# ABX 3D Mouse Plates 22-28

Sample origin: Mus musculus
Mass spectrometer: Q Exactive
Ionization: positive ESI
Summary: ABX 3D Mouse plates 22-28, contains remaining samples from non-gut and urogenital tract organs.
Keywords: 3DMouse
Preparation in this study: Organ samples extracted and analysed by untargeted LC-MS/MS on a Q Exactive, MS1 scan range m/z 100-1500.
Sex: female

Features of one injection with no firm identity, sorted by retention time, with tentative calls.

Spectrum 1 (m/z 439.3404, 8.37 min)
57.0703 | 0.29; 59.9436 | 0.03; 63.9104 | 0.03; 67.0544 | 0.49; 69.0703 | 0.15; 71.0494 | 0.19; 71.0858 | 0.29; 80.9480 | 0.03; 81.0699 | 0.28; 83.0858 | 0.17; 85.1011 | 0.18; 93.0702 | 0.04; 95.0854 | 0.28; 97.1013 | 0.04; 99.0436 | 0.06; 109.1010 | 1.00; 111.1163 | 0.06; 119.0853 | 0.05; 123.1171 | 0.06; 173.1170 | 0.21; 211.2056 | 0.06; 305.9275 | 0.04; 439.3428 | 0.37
Ion formula probably C26H47O5+. Estimated probability 0.59.
Peak formulas, by exact mass: 439.3428 precursor | 211.2056 C14H27O+ | 173.1170 C9H17O3+ | 123.1171 C9H15+ | 119.0853 C9H11+ | 111.1163 C8H15+ | 109.1010 C8H13+ | 99.0436 C5H7O2+ | 97.1013 C7H13+ | 95.0854 C7H11+ | 93.0702 C7H9+ | 85.1011 C6H13+ | 83.0858 C6H11+ | 81.0699 C6H9+ | 71.0858 C5H11+ | 71.0494 C4H7O+ | 69.0703 C5H9+ | 67.0544 C5H7+ | 57.0703 C4H9+

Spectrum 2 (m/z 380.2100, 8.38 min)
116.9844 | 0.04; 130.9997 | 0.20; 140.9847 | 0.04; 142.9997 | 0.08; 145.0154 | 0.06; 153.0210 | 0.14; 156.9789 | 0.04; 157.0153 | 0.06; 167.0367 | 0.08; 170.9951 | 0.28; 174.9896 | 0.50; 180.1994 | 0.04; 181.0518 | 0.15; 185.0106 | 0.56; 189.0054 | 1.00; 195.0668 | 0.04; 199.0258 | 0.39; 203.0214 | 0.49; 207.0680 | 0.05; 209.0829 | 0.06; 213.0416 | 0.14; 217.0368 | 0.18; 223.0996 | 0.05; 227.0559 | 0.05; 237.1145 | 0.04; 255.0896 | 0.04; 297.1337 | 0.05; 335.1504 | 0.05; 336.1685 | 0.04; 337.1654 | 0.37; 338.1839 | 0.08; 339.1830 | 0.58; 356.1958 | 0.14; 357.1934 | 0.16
Likely metal adduct ion. Estimated probability 0.87.

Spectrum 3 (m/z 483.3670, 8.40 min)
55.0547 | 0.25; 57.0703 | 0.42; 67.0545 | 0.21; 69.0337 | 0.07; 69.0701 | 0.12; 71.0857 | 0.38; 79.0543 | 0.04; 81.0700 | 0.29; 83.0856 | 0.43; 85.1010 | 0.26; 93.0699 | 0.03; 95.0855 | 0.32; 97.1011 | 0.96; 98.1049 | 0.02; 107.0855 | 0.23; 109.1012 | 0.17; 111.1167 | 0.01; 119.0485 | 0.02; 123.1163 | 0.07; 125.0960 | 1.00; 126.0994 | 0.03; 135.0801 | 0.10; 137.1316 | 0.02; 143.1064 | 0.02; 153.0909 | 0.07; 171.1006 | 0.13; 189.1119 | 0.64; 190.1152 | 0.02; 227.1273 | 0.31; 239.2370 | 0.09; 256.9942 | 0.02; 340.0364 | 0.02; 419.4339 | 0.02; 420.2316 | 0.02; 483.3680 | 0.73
Ion formula probably C28H51O6+.
Peak formulas, by exact mass: 483.3680 precursor | 239.2370 C16H31O+ | 227.1273 C12H19O4+ | 189.1119 C9H17O4+ | 171.1006 C9H15O3+ | 153.0909 C9H13O2+ | 135.0801 C9H11O+ | 125.0960 C8H13O+ | 123.1163 C9H15+ | 109.1012 C8H13+ | 107.0855 C8H11+ | 97.1011 C7H13+ | 95.0855 C7H11+ | 85.1010 C6H13+ | 83.0856 C6H11+ | 81.0700 C6H9+ | 71.0857 C5H11+ | 69.0701 C5H9+ | 69.0337 C4H5O+ | 67.0545 C5H7+ | 57.0703 C4H9+ | 55.0547 C4H7+

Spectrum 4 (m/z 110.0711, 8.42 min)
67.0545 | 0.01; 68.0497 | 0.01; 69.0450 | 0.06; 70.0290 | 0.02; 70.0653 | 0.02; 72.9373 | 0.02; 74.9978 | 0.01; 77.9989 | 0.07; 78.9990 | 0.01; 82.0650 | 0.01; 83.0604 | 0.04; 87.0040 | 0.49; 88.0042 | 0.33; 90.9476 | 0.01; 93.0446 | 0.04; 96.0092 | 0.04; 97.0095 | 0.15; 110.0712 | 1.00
Ion formula probably C5H8N3+. The call may need more than this one scan.

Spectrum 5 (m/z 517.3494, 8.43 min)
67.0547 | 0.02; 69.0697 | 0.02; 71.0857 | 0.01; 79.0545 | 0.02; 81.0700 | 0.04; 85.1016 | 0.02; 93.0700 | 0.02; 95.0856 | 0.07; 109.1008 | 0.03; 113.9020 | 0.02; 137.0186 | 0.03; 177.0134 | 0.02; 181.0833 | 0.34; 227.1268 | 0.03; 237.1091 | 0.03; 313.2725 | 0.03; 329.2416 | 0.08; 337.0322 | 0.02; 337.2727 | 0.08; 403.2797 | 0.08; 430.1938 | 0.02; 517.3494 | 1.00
Ion formula probably C29H50NaO6+. Estimated probability 0.56.
Peak formulas, by exact mass: 517.3494 precursor | 337.2727 C21H37O3+ | 313.2725 C19H37O3+ | 237.1091 C11H18NaO4+ | 227.1268 C12H19O4+ | 181.0833 C8H14NaO3+ | 109.1008 C8H13+ | 95.0856 C7H11+ | 93.0700 C7H9+ | 85.1016 C6H13+ | 81.0700 C6H9+ | 79.0545 C6H7+ | 71.0857 C5H11+ | 69.0697 C5H9+ | 67.0547 C5H7+

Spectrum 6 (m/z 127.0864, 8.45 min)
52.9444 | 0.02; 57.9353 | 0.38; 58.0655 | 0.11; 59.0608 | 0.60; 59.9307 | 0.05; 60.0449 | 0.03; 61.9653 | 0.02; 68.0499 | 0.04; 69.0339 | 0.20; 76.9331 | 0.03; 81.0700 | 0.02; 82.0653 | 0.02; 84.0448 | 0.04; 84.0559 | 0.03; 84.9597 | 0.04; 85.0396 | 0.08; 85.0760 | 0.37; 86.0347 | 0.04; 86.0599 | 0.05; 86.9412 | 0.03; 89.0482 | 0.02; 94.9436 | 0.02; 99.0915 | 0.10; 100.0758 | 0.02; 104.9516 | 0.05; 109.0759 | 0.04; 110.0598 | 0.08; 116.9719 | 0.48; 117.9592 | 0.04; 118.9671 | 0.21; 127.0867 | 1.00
C6H11N2O+; most likely C6H10N2O as [M+H]+. No structure assigned. Estimated probability 0.72.
Peak formulas, by exact mass: 127.0867 precursor | 110.0598 C6H8NO+ (NH3 lost) | 109.0759 C6H9N2+ (H2O lost) | 99.0915 C5H11N2+ (CO lost) | 86.0599 C4H8NO+ (C2H3N lost) | 85.0760 C4H9N2+ (C2H2O lost) | 85.0396 C3H5N2O+ (C3H6 lost) | 84.0448 C4H6NO+ (C2H5N lost) | 69.0339 C4H5O+ (C2H6N2 lost) | 68.0499 C4H6N+ (C2H5NO lost) | 60.0449 C2H6NO+ (C4H5N lost) | 59.0608 C2H7N2+ (C4H4O lost) | 58.0655 C3H8N+ (C3H3NO lost)
Ranked candidates for C6H10N2O [M+H]+: 2,4-dimethyl-4,5-dihydro-1H-pyrimidin-6-one, CC1=NC(C)CC(=O)N1, p=41% | something else, p=59%

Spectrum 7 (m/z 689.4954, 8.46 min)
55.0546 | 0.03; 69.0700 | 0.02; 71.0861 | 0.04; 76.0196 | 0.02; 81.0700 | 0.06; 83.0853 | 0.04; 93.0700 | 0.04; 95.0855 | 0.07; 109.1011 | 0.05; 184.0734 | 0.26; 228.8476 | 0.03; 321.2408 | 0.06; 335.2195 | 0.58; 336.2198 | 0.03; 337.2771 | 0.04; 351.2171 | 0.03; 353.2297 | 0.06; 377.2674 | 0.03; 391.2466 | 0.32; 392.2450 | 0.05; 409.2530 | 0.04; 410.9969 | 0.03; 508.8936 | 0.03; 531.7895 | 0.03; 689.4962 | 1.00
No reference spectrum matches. No confident formula. Low-mass fragments fit 109.1011 C8H13+, 95.0855 C7H11+, 93.0700 C7H9+, 83.0853 C6H11+, 81.0700 C6H9+, 55.0546 C4H7+.

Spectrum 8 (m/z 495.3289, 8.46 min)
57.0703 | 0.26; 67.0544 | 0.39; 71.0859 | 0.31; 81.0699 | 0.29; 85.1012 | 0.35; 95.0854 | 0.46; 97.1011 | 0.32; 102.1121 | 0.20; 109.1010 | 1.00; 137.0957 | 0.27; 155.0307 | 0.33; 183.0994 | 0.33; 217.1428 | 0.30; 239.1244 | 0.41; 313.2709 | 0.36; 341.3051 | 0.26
Ion formula probably C26H48NaO7+. Estimated probability 0.52.
Peak formulas, by exact mass: 341.3051 C21H41O3+ | 239.1244 C11H20NaO4+ | 217.1428 C11H21O4+ | 183.0994 C8H16NaO3+ | 155.0307 C5H8NaO4+ | 137.0957 C9H13O+ | 109.1010 C8H13+ | 97.1011 C7H13+ | 95.0854 C7H11+ | 85.1012 C6H13+ | 81.0699 C6H9+ | 71.0859 C5H11+ | 67.0544 C5H7+ | 57.0703 C4H9+
Ranked candidates for C26H48O7 [M+Na]+: CCCCCCCCCCCC(=O)OC(CO)COC(=O)CCCCCCCC(=O)OCC, p=39% | something else, p=61%

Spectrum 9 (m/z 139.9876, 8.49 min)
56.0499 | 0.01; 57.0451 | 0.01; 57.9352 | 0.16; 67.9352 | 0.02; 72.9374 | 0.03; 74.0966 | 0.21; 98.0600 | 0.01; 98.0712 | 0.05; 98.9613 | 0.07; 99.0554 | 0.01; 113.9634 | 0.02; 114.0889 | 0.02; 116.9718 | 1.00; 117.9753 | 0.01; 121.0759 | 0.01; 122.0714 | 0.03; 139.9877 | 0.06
Probably not a sample metabolite as such: nickel adduct ion, NiC4H6N2+. Estimated probability 0.60.

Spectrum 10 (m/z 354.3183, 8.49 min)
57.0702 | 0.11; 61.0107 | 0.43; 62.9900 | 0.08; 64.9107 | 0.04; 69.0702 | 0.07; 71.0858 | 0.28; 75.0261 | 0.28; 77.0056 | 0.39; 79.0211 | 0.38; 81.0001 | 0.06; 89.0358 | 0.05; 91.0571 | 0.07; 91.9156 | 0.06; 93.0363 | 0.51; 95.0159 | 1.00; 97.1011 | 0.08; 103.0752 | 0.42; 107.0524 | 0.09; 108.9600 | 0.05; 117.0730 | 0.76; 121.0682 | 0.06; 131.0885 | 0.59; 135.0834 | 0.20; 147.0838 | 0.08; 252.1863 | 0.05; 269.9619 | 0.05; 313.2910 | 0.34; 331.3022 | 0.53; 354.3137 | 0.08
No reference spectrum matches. No confident formula. Low-mass fragments fit 103.0752 C5H11O2+, 97.1011 C7H13+, 71.0858 C5H11+, 69.0702 C5H9+, 57.0702 C4H9+.

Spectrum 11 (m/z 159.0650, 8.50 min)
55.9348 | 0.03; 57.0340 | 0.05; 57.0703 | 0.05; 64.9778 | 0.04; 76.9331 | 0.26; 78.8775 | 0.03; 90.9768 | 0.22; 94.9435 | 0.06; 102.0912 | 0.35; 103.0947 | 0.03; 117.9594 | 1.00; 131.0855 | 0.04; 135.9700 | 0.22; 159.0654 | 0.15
Likely inorganic or metal-containing ion. This scan alone may not settle the call. Estimated probability 0.78.

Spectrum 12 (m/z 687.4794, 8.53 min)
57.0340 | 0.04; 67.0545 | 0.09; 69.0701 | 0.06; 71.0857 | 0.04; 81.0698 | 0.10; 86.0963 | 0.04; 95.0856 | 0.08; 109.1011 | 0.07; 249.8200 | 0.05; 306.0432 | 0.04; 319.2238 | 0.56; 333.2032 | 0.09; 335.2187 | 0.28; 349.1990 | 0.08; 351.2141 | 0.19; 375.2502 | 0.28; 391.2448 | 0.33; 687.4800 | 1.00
Ion formula probably C39H68NaO8+. Estimated probability 0.53.
Peak formulas, by exact mass: 687.4800 precursor | 391.2448 C21H36NaO5+ | 375.2502 C21H36NaO4+ | 351.2141 C18H32NaO5+ | 349.1990 C18H30NaO5+ | 335.2187 C18H32NaO4+ | 333.2032 C18H30NaO4+ | 319.2238 C18H32NaO3+ | 109.1011 C8H13+ | 95.0856 C7H11+ | 81.0698 C6H9+ | 71.0857 C5H11+ | 69.0701 C5H9+ | 67.0545 C5H7+ | 57.0340 C3H5O+

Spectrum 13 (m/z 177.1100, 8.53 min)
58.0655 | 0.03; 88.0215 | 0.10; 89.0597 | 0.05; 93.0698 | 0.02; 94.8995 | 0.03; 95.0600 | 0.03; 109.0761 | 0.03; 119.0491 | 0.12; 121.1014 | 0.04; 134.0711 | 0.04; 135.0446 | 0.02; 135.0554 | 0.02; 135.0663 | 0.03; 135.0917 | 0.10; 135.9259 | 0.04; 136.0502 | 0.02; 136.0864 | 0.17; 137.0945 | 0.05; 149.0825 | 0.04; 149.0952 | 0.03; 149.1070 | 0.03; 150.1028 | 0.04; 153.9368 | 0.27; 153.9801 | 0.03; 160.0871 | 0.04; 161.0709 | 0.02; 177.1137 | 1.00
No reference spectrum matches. No confident formula. Low-mass fragments fit 109.0761 C6H9N2+, 95.0600 C5H7N2+, 58.0655 C3H8N+.

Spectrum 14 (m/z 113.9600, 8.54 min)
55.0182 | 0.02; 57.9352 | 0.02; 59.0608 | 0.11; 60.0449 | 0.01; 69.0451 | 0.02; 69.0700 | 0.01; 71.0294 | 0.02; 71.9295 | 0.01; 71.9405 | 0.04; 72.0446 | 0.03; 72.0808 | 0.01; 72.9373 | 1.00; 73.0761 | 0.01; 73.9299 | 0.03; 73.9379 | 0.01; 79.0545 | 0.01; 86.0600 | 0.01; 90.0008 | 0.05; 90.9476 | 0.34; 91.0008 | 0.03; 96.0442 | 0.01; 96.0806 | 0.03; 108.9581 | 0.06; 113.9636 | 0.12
Likely inorganic or metal-containing ion. Estimated probability 0.80.

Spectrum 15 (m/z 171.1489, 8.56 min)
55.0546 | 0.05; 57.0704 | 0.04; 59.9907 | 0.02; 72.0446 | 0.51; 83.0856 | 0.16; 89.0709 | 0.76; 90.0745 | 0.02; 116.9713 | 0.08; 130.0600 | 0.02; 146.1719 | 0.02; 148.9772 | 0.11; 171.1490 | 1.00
C9H19N2O+; most likely C9H18N2O as [M+H]+. No structure assigned. Estimated probability 0.89.
Peak formulas, by exact mass: 171.1490 precursor | 89.0709 C3H9N2O+ (C6H10 lost) | 83.0856 C6H11+ (C3H8N2O lost) | 72.0446 C3H6NO+ (C6H13N lost) | 57.0704 C4H9+ | 55.0546 C4H7+
Ranked candidates for C9H18N2O [M+H]+: 3-Cyclohexyl-1,1-dimethylurea, CN(C)C(=O)NC1CCCCC1, p=19% | something else, p=81%
